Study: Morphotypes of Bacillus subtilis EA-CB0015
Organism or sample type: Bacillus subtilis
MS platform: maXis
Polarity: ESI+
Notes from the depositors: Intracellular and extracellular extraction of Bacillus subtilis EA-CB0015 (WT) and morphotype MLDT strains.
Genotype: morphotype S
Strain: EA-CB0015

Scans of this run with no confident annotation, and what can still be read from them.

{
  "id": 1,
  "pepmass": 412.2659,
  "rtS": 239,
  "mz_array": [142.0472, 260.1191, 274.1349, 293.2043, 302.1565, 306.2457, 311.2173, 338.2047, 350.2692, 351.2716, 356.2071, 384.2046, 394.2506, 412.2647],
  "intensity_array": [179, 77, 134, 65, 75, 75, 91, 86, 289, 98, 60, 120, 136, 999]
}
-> The ion is C20H39NNaO6+. Another ion of the same compound would help confirm this.

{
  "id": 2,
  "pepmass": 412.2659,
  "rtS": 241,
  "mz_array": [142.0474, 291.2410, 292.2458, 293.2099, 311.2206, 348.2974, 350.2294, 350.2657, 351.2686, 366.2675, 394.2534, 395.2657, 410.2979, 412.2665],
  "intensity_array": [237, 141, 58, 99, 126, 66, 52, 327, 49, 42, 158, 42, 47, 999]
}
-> Ion C20H39NNaO6+, likely [M+Na]+ of C20H39NO6; structure open. Another ion of the same compound would help confirm this.
Peaks: m/z 142.0474 C4H9NNaO3+; m/z 350.2294 C18H33NNaO4+ loss of C2H6O2; m/z 350.2657 C19H37NNaO3+ loss of CH2O3; m/z 412.2665 C20H39NNaO6+ precursor

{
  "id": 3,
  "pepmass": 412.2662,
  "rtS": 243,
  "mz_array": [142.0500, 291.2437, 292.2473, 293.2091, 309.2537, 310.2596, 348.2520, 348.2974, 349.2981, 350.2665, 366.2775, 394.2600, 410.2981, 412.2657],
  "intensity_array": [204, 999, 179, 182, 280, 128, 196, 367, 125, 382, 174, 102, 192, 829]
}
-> Ion C20H39NNaO6+, likely [M+Na]+ of C20H39NO6; structure open. Another ion of the same compound would help confirm this.
Peaks: m/z 142.0500 C6H8NO3+; m/z 293.2091 C16H30NaO3+; m/z 348.2520 C19H35NNaO3+ loss of CH2O2 + H2O; m/z 350.2665 C19H37NNaO3+ loss of CH2O3; m/z 394.2600 C20H37NNaO5+ loss of H2O; m/z 412.2657 C20H39NNaO6+ precursor

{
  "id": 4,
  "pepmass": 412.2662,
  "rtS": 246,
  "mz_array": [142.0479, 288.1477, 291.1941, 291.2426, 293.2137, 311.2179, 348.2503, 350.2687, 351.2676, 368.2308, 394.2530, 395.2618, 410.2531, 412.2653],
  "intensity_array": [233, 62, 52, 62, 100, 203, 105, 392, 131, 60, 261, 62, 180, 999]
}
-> Ion C20H39NNaO6+, likely [M+Na]+ of C20H39NO6; structure open. Another ion of the same compound would help confirm this.
Peaks: m/z 142.0479 C4H9NNaO3+; m/z 293.2137 C18H29O3+; m/z 311.2179 C16H32NaO4+; m/z 348.2503 C19H35NNaO3+ loss of CH2O2 + H2O; m/z 350.2687 C19H37NNaO3+ loss of CH2O3; m/z 412.2653 C20H39NNaO6+ precursor

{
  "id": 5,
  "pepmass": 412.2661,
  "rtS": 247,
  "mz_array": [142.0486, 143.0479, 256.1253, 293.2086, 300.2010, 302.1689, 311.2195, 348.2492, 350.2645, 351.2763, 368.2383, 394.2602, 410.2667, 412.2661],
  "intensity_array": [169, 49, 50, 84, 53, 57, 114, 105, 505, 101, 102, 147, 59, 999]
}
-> Best ion formula, uncertain: C20H39NNaO6+. Another ion of the same compound would help confirm this.
Peaks: m/z 142.0486 C4H9NNaO3+; m/z 293.2086 C16H30NaO3+; m/z 311.2195 C16H32NaO4+; m/z 348.2492 C19H35NNaO3+ loss of CH2O2 + H2O; m/z 350.2645 C19H37NNaO3+ loss of CH2O3; m/z 394.2602 C20H37NNaO5+ loss of H2O; m/z 412.2661 C20H39NNaO6+ precursor

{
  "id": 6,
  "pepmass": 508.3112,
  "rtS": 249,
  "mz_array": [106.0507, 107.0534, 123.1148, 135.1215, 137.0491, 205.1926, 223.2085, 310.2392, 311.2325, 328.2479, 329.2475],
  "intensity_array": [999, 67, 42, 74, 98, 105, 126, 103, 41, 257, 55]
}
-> Best ion formula, uncertain: C24H46NO10+. This scan alone may not settle the call.
Peaks: m/z 106.0507 C3H8NO3+; m/z 310.2392 C18H32NO3+; m/z 328.2479 C18H34NO4+; m/z 329.2475 C22H33O2+
Candidates for C24H45NO10 [M+H]+, with the chance of each: Broussonetine A, O=C(CCCO)CCCCCCCCCC1NC(CO)C(O)C1OC1OC(CO)C(O)C(O)C1O, p=0.14; Broussonetine B, O=C(CCCCO)CCCCCCCCC1NC(CO)C(O)C1OC1OC(CO)C(O)C(O)C1O, p=0.13; O=C(O)CC(CCCCCCCCCC1CCC(O)C(CO)N1)OC1OC(CO)C(O)C(O)C1O, p=0.03; something else, p=0.70

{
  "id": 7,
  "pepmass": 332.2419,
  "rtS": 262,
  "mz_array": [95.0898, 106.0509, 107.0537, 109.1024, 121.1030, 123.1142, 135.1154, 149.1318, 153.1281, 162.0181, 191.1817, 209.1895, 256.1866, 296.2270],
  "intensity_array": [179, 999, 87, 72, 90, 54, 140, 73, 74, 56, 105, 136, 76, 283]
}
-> Ion C17H34NO5+, likely [M+H]+ of C17H33NO5; structure open.
Peaks: m/z 106.0509 C3H8NO3+; m/z 109.1024 C8H13+; m/z 121.1030 C9H13+; m/z 149.1318 C11H17+; m/z 153.1281 C10H17O+; m/z 191.1817 C14H23+; m/z 209.1895 C14H25O+

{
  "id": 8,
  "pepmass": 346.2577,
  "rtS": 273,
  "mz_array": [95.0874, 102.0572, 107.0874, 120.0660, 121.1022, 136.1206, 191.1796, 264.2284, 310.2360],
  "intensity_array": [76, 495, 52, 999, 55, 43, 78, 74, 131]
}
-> Ion C18H36NO5+, likely [M+H]+ of C18H35NO5; structure open. Likely class: Carboxylic acids and derivatives. This scan alone may not settle the call.
Peaks: m/z 120.0660 C4H10NO3+; m/z 121.1022 C9H13+; m/z 310.2360 C18H32NO3+ loss of 2 H2O

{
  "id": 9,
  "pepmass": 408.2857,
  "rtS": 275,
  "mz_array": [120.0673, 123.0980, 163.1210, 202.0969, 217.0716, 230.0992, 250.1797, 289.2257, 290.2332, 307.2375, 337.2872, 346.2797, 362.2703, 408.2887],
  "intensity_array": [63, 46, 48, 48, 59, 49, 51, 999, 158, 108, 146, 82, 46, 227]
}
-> Candidate ion formulas, none certain: C22H38N3O4+ (72% of fragment height).

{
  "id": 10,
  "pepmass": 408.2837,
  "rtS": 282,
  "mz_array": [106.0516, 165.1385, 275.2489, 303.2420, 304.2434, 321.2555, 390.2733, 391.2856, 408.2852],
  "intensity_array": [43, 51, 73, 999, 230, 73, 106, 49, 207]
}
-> Losses from the precursor: H2O to 390.2733. Candidate ion formulas, none certain: C22H38N3O4+ (68% of fragment height). The first would be C22H37N3O4 as [M+H]+. If C22H38N3O4+: main product ions: 390.2733 C22H36N3O3+, 321.2555 C19H33N2O2+, 303.2420 C19H31N2O+, 275.2489 C18H31N2+, 165.1385 C10H17N2+, 106.0516 C3H8NO3+.

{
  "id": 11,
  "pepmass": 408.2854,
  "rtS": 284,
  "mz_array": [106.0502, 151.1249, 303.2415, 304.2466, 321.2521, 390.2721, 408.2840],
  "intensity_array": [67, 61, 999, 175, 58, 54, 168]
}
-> Candidate ion formulas, none certain: C22H38N3O4+ (69% of fragment height); C20H43NO5P+ (79% of fragment height). The first would be C22H37N3O4 as [M+H]+. If C22H38N3O4+: assigned ions: 321.2521 C19H33N2O2+, 151.1249 C9H15N2+, 106.0502 C3H8NO3+.

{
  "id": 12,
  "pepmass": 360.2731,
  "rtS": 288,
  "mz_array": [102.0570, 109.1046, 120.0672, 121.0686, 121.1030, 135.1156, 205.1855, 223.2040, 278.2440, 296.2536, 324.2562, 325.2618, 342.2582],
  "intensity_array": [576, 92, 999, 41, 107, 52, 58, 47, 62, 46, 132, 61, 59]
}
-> Ion C19H38NO5+, likely [M+H]+ of C19H37NO5; structure open. Likely class: Carboxylic acids and derivatives. This scan alone may not settle the call.
Peaks: m/z 120.0672 C4H10NO3+; m/z 324.2562 C19H34NO3+ loss of 2 H2O

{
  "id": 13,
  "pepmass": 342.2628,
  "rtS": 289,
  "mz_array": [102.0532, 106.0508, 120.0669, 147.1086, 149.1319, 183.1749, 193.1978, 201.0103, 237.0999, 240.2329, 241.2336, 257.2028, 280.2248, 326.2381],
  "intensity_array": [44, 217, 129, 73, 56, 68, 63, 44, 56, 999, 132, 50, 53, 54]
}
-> Best ion formula, uncertain: C19H36NO4+.
Peaks: m/z 106.0508 C3H8NO3+; m/z 120.0669 C4H10NO3+; m/z 149.1319 C11H17+; m/z 183.1749 C12H23O+; m/z 240.2329 C15H30NO+

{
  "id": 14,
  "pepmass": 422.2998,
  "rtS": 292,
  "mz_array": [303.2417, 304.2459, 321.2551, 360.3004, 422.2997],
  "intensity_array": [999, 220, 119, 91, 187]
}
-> Candidate ion formulas, none certain: C23H40N3O4+ (76% of fragment height). The first would be C23H39N3O4 as [M+H]+. If C23H40N3O4+: peaks explained: 360.3004 C22H38N3O+, 321.2551 C19H33N2O2+.

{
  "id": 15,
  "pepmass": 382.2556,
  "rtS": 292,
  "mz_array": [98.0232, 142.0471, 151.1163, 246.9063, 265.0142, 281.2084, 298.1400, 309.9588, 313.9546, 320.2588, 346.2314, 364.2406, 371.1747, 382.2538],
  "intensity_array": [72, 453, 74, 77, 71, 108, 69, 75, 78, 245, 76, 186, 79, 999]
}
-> Ion C19H37NNaO5+, likely [M+Na]+ of C19H37NO5; structure open.

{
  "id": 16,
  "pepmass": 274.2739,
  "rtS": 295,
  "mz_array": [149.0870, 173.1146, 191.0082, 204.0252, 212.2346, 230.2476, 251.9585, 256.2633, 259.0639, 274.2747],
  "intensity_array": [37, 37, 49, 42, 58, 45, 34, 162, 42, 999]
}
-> Best ion formula, uncertain: C16H36NO2+.

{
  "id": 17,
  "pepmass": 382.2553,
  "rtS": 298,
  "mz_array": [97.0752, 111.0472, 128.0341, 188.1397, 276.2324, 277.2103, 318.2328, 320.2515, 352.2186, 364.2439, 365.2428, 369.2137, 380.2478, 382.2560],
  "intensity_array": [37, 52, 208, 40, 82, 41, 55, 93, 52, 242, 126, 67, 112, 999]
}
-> Best ion formula, uncertain: C19H37NNaO5+. This scan alone may not settle the call.

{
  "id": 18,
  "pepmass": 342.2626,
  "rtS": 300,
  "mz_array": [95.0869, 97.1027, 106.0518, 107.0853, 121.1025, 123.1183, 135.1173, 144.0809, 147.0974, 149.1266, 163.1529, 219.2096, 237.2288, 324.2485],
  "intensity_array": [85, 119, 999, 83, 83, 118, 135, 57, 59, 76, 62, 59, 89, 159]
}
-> The ion is C19H36NO4+. Much of the strong signal is not assigned to this ion.

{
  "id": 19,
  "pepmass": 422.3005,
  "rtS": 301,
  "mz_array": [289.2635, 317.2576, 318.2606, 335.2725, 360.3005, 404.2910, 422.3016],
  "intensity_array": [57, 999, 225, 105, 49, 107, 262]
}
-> Losses from the precursor: H2O to 404.2910. Candidate ion formulas, none certain: C23H40N3O4+ (73% of fragment height). The first would be C23H39N3O4 as [M+H]+. If C23H40N3O4+: assigned ions: 404.2910 C23H38N3O3+, 360.3005 C22H38N3O+, 335.2725 C20H35N2O2+, 317.2576 C20H33N2O+, 289.2635 C19H33N2+.

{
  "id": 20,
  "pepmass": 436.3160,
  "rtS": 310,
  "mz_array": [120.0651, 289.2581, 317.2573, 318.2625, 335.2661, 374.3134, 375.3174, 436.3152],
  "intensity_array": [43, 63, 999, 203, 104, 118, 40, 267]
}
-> Candidate ion formulas, none certain: C24H42N3O4+ (76% of fragment height). The first would be C24H41N3O4 as [M+H]+.

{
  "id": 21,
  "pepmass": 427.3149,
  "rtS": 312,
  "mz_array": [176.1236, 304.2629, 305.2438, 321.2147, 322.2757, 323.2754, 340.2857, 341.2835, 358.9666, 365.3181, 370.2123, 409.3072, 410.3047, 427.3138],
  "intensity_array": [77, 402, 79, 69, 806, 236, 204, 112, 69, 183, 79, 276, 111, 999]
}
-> Losses from the precursor: H2O to 409.3072. Candidate ion formulas, none certain: C23H43N2O5+ (60% of fragment height). The first would be C23H42N2O5 as [M+H]+. If C23H43N2O5+: fragments: 409.3072 C23H41N2O4+, 365.3181 C22H41N2O2+, 341.2835 C19H37N2O3+, 340.2857 C20H38NO3+, 322.2757 C20H36NO2+, 305.2438 C15H33N2O4+, 304.2629 C20H34NO+.

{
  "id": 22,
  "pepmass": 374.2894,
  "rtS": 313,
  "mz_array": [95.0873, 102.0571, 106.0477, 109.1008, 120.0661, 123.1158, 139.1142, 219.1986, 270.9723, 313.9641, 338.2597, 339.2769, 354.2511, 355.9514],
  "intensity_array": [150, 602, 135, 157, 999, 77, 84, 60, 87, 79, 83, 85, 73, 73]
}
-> Ion C20H40NO5+, likely [M+H]+ of C20H39NO5; structure open. Likely class: Carboxylic acids and derivatives.
Peaks: m/z 109.1008 C8H13+; m/z 120.0661 C4H10NO3+; m/z 123.1158 C9H15+

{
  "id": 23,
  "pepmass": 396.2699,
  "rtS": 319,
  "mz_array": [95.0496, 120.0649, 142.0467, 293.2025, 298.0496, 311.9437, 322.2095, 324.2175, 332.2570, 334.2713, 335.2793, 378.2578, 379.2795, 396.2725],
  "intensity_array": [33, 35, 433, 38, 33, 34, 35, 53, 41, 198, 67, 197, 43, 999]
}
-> Ion C20H39NNaO5+, likely [M+Na]+ of C20H39NO5; structure open.
Peaks: m/z 95.0496 C6H7O+; m/z 120.0649 C4H10NO3+; m/z 142.0467 C4H9NNaO3+; m/z 332.2570 C19H35NNaO2+ loss of CH2O2 + H2O; m/z 334.2713 C19H37NNaO2+ loss of CH2O3; m/z 396.2725 C20H39NNaO5+ precursor

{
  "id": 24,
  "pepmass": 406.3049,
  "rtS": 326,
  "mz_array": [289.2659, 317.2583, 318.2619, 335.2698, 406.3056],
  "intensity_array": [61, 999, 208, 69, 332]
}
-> Candidate ion formulas, none certain: C23H40N3O3+ (65% of fragment height). The first would be C23H39N3O3 as [M+H]+. If C23H40N3O3+: assigned ions: 335.2698 C20H35N2O2+, 317.2583 C20H33N2O+, 289.2659 C19H33N2+.

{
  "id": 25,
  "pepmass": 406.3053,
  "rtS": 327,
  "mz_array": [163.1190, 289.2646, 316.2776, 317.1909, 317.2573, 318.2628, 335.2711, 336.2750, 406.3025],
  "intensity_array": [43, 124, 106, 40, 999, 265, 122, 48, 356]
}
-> Candidate ion formulas, none certain: C23H40N3O3+ (54% of fragment height); C21H45NO4P+ (70% of fragment height).

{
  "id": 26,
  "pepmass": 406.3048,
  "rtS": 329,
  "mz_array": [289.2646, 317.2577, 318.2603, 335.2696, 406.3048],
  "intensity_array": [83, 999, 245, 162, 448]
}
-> Candidate ion formulas, none certain: C23H40N3O3+ (70% of fragment height).

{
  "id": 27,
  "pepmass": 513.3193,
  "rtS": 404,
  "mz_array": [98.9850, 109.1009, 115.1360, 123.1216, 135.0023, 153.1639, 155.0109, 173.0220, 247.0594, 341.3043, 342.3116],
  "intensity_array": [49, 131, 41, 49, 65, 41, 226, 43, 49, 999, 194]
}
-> Probably LPG 18:0, C24H49O9P, as [M+H]+.
Peaks: m/z 98.9850 H4O4P+; m/z 109.1009 C8H13+; m/z 153.1639 C11H21+; m/z 155.0109 C3H8O5P+; m/z 173.0220 C3H10O6P+; m/z 341.3043 C21H41O3+

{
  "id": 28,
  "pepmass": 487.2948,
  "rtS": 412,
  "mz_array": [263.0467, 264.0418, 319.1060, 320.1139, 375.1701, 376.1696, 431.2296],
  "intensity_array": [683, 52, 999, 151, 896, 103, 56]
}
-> Best ion formula, uncertain: C29H44O4P+. This scan alone may not settle the call.
Peaks: m/z 263.0467 C13H12O4P+; m/z 375.1701 C21H28O4P+

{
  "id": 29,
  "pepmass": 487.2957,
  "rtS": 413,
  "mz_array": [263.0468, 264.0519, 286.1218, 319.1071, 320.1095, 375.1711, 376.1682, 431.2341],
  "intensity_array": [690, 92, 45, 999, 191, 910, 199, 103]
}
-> Best ion formula, uncertain: C29H44O4P+. This scan alone may not settle the call.
Peaks: m/z 263.0468 C13H12O4P+; m/z 375.1711 C21H28O4P+; m/z 431.2341 C25H36O4P+ loss of C4H8
